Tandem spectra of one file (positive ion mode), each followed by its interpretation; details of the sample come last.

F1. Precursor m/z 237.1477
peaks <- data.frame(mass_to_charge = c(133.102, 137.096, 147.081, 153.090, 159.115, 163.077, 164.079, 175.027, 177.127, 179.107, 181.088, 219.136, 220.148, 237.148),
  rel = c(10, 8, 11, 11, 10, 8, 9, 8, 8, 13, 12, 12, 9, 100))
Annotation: Best ion formula, uncertain: C14H21O3+. Confidence 0.84. Retention 2.9 min.
Peaks: 133.102 C10H13+ | 137.096 C9H13O+ | 147.081 C10H11O+ | 153.090 C9H13O2+ | 159.115 C12H15+ | 163.077 C10H11O2+ | 177.127 C12H17O+ | 179.107 C11H15O2+ | 219.136 C14H19O2+ | 237.148 precursor

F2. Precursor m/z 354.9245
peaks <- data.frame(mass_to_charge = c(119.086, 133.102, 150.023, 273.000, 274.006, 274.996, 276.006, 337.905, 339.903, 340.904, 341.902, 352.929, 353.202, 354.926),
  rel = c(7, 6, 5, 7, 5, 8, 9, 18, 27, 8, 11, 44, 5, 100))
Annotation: Likely inorganic or metal-containing ion. A better scan would help confirm this. Confidence 0.61. Retention 2.9 min.

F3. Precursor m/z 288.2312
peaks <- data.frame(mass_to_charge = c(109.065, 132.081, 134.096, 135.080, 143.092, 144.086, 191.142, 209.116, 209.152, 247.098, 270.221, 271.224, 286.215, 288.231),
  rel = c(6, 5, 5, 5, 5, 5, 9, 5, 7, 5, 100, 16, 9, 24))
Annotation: Best ion formula, uncertain: C19H30NO+. Confidence 0.60. Retention 2.9 min.
Ranked candidates for C19H29NO [M+H]+: 38% CC12CCC3C4CCC(O)CC4CCC3C1CCC2C#N | 62% none of these
Peaks: 109.065 C7H9O+ | 132.081 C9H10N+ | 134.096 C9H12N+ | 135.080 C9H11O+ | 191.142 C13H19O+ | 270.221 C19H28N+ | 288.231 precursor

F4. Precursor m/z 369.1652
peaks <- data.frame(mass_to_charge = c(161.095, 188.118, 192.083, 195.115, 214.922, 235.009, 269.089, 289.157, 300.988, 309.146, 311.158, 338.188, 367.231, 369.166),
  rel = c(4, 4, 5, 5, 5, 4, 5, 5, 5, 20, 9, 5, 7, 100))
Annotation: Best ion formula, uncertain: C20H26NaO5+. This ion alone may not settle the call. Retention 3.5 min.

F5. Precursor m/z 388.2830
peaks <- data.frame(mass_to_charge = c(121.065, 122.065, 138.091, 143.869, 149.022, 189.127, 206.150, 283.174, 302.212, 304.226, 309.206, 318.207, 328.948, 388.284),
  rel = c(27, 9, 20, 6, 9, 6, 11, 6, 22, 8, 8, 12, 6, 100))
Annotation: Best ion formula, uncertain: C24H38NO3+. Retention 4.5 min.

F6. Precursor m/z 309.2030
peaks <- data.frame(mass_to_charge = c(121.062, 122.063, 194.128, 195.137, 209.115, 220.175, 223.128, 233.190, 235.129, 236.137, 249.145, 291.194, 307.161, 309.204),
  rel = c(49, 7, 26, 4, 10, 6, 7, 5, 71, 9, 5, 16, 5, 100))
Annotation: Best ion formula, uncertain: C16H30NaO4+. A better scan would help confirm this. Confidence 0.73. Retention 4.6 min.
Peaks: 121.062 C6H10NaO+ | 209.115 C10H18NaO3+ | 223.128 C11H20NaO3+ | 235.129 C12H20NaO3+ | 249.145 C13H22NaO3+ | 291.194 C16H28NaO3+ | 309.204 precursor

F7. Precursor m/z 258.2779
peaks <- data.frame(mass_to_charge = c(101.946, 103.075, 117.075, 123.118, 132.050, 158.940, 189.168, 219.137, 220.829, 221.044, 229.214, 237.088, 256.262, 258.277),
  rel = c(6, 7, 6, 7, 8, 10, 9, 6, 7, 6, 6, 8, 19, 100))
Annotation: Best ion formula, uncertain: C16H36NO+. A better scan would help confirm this. Retention 5.4 min.

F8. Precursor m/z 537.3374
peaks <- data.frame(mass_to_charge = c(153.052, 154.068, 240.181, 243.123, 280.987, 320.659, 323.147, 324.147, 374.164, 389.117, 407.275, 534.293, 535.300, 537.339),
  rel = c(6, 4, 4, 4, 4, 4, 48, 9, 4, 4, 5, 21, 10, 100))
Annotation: Best ion formula, uncertain: C28H46N3O7+. What was isolated is the M+1 isotope of that ion. Confidence 0.53. Retention 5.6 min.

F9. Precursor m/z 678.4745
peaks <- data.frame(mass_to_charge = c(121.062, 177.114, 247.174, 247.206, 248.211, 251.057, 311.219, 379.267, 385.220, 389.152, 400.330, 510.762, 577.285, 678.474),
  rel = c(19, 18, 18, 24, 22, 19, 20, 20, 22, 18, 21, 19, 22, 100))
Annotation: Best ion formula, uncertain: C35H68NO11+. A better scan would help confirm this. Confidence 0.67. Retention 6.2 min.
Peaks: 177.114 C8H17O4+ | 247.206 C17H27O+ | 251.057 C12H11O6+ | 311.219 C18H31O4+ | 379.267 C19H39O7+ | 678.474 precursor

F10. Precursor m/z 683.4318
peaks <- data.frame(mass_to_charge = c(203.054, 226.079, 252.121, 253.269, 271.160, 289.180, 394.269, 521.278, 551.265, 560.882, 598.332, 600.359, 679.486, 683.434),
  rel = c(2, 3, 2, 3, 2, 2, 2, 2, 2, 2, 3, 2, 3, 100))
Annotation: Best ion formula, uncertain: C35H64NaO11+. This ion alone may not settle the call. Confidence 0.71. Retention 6.2 min.

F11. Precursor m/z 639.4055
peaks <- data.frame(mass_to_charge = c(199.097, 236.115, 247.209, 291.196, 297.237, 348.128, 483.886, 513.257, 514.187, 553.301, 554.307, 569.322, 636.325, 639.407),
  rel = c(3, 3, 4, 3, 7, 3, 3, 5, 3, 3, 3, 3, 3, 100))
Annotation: Best ion formula, uncertain: C33H60NaO10+. This ion alone may not settle the call. Retention 6.2 min.

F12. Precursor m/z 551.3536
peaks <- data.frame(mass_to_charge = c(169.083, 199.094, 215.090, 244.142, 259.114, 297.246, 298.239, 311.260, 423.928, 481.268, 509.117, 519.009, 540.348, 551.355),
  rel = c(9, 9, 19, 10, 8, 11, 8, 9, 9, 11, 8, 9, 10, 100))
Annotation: Best ion formula, uncertain: C29H52NaO8+. This ion alone may not settle the call. Retention 6.2 min.

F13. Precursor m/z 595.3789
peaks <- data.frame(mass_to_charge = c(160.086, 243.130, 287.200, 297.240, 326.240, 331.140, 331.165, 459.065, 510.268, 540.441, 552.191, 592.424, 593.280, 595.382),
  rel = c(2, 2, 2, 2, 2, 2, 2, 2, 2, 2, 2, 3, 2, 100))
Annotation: Best ion formula, uncertain: C31H56NaO9+. This ion alone may not settle the call. Retention 6.3 min.

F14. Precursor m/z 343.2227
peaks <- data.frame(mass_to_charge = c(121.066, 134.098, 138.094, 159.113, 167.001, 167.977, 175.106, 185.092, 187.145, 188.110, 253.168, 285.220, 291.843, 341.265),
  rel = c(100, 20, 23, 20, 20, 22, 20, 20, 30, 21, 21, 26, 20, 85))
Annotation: Best ion formula, uncertain: C20H32NaO3+. This ion alone may not settle the call. Retention 6.3 min.

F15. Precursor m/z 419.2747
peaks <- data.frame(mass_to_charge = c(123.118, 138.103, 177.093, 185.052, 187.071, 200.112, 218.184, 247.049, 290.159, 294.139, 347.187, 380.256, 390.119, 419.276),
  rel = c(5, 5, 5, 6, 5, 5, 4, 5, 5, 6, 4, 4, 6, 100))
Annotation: Best ion formula, uncertain: C23H40NaO5+. This ion alone may not settle the call. Retention 6.4 min.

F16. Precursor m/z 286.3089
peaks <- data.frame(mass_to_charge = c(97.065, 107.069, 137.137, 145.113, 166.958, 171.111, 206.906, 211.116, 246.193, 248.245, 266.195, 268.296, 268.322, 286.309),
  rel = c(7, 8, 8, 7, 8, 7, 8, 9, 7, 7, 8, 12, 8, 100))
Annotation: Best ion formula, uncertain: C18H40NO+. A better scan would help confirm this. Retention 6.4 min.

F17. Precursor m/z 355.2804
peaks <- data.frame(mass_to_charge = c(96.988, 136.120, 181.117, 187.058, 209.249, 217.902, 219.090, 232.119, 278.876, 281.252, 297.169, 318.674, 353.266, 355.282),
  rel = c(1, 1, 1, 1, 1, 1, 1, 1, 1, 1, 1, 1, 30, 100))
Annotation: Best ion formula, uncertain: C19H40NaO4+. This ion alone may not settle the call. Retention 6.5 min.

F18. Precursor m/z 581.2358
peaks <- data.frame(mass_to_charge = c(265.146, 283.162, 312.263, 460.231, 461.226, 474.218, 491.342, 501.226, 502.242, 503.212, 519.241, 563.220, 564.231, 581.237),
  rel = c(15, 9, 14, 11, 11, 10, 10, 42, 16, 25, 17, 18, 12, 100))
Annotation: Best ion formula, uncertain: C30H38NaO10+. Confidence 0.60. Retention 6.6 min.
Peaks: 265.146 C15H21O4+ | 461.226 C27H34NaO5+ | 501.226 C29H34NaO6+ | 503.212 C30H31O7+ | 563.220 C30H36NaO9+ | 581.237 precursor

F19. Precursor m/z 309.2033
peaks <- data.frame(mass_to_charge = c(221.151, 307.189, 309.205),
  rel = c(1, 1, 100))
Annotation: Ion C16H30NaO4+, likely [M+Na]+ of C16H30O4; structure open. A better scan would help confirm this. Confidence 0.82. Retention 6.9 min.
Ranked candidates for C16H30O4 [M+Na]+: 13% 2,2,4-Trimethyl-1,3-pentadienol diisobutyrate, CC(C)C(=O)OCC(C)(C)C(OC(=O)C(C)C)C(C)C | 7% 2,4,4-trimethylpentane-1,3-diyl bis(2-methylpropanoate), CC(C)C(=O)OCC(C)C(OC(=O)C(C)C)C(C)(C)C | 3% [(2R)-5-butanoyloxy-2,4,4-trimethylpentyl] butanoate, CCCC(=O)OCC(C)CC(C)(C)COC(=O)CCC | 77% none of these
Peaks: 221.151 C12H22NaO2+ | 309.205 precursor

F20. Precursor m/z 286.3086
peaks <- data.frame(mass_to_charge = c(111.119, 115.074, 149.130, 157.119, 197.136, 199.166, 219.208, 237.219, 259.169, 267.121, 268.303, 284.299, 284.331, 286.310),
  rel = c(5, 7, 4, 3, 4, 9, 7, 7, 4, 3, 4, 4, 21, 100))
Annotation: Best ion formula, uncertain: C18H40NO+. A better scan would help confirm this. Retention 7.0 min.

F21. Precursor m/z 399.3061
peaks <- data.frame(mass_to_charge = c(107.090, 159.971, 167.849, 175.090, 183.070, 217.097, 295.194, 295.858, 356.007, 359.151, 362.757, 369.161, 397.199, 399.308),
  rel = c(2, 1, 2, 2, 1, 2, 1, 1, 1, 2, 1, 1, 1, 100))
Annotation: Best ion formula, uncertain: C21H44NaO5+. This ion alone may not settle the call. Retention 7.3 min.

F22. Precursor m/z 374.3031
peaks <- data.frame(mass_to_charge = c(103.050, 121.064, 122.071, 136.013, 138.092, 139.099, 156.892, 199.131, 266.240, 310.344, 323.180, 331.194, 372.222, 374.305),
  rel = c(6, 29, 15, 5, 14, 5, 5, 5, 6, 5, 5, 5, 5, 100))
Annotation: Best ion formula, uncertain: C24H40NO2+. Confidence 0.53. Retention 7.4 min.
Peaks: 121.064 C8H9O+ | 138.092 C8H12NO+ | 374.305 precursor

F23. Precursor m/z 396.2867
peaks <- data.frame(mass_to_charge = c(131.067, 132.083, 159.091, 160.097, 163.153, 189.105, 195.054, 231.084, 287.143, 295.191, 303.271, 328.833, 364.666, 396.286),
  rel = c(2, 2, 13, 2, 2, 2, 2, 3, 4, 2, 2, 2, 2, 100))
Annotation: Best ion formula, uncertain: C24H39NNaO2+. This ion alone may not settle the call. Retention 7.4 min.

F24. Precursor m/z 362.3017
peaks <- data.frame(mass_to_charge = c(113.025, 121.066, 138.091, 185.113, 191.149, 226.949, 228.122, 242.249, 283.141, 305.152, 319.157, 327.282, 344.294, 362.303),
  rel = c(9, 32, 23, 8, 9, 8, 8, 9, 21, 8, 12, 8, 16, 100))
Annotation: Best ion formula, uncertain: C23H40NO2+. Retention 7.5 min.

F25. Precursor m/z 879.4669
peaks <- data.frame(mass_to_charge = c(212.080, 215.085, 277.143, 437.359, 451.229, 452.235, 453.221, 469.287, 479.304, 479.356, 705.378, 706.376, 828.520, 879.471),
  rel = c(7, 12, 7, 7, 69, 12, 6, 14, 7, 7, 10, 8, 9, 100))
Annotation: Best ion formula, uncertain: C44H72NaO16+. Confidence 0.75. Retention 7.8 min.
Peaks: 479.304 C27H43O7+ | 879.471 precursor

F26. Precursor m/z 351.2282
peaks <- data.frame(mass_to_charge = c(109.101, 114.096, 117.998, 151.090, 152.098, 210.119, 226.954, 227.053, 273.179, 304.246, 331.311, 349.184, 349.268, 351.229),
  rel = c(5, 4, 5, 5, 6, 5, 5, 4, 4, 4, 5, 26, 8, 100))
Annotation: The ion is C22H32NaO2+. This ion alone may not settle the call. Retention 7.9 min.

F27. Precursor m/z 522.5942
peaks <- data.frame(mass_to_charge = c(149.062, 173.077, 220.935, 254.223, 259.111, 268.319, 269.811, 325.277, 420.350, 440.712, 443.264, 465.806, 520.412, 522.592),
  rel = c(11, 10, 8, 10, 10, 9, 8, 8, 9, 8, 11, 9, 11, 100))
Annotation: Best ion formula, uncertain: C36H76N+. A better scan would help confirm this. Retention 8.1 min.

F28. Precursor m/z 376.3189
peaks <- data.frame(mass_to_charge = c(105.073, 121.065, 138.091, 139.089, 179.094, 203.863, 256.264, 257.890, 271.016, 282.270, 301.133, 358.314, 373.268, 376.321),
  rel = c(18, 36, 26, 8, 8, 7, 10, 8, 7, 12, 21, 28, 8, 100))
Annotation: Ion C24H42NO2+, likely [M+H]+ of C24H41NO2; structure open. Retention 8.2 min.

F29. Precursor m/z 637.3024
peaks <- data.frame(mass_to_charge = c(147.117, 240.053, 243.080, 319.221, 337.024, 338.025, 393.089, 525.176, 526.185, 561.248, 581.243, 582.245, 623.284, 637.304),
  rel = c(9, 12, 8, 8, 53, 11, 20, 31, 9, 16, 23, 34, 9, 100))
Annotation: Best ion formula, uncertain: C33H51O8P2+. A better scan would help confirm this. Confidence 0.73. Retention 8.5 min.
Ranked candidates for C33H50O8P2 [M+H]+: 30% CC(C)(C)c1ccc(OP2(=O)OCC3(CO2)COP(=O)(Oc2ccc(C(C)(C)C)cc2C(C)(C)C)OC3)c(C(C)(C)C)c1 | 70% none of these
Peaks: 147.117 C11H15+ | 393.089 C15H23O8P2+ | 525.176 C25H35O8P2+ | 561.248 C30H43O6P2+ | 581.243 C29H43O8P2+ | 623.284 C32H49O8P2+ | 637.304 precursor

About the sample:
Species: Cyanobacteria
Instrument: maXis
Preparation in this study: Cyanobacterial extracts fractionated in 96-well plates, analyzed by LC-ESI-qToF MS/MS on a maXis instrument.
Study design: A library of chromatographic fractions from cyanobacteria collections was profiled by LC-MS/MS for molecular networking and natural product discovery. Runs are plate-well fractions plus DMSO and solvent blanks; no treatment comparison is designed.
Run details: method: LC-ESI-qToF MS/MS, maXis
Project: Cyanobacteria
MassIVE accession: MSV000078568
